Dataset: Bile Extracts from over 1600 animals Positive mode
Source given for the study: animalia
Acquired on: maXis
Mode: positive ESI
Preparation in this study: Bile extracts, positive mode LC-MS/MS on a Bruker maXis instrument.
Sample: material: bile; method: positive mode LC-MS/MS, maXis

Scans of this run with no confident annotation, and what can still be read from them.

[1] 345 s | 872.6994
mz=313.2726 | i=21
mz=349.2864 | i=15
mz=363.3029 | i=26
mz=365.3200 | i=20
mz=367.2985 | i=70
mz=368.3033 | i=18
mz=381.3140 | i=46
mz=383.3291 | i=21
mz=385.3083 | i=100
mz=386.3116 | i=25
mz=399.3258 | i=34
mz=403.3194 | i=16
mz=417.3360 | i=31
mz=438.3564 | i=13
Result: Unknown.

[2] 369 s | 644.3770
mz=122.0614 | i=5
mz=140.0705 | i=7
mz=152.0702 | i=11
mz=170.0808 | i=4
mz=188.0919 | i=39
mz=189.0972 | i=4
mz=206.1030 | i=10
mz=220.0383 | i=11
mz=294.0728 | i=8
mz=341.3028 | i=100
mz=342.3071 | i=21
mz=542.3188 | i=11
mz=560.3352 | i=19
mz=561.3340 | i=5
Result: Likely formula C29H58NO12P ([M+H]+, ion C29H59NO12P+).

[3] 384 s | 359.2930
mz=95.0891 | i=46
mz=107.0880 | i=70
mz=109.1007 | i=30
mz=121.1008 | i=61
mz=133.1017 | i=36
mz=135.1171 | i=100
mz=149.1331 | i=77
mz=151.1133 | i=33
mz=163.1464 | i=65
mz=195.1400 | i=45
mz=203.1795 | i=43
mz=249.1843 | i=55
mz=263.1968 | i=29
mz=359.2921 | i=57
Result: Tentatively Lithocholic acid, CC(CCC(=O)O)C1CCC2C3CCC4CC(O)CCC4(C)C3CCC12C or a related isomer (C24H40O3, [M+H-H2O]+). Likely class: Steroids and steroid derivatives.
Candidates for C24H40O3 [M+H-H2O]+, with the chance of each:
- 0.42 Lithocholic acid, CC(CCC(=O)O)C1CCC2C3CCC4CC(O)CCC4(C)C3CCC12C
- 0.04 CC(CCC(=O)O)C1CCC2C3CCC4CCCC(O)C4(C)C3CCC12C
- 0.03 CC(CCC1CCC2C3CCC4CC(O)CCC4(C)C3CCC12C)C(=O)O
- 0.51 other
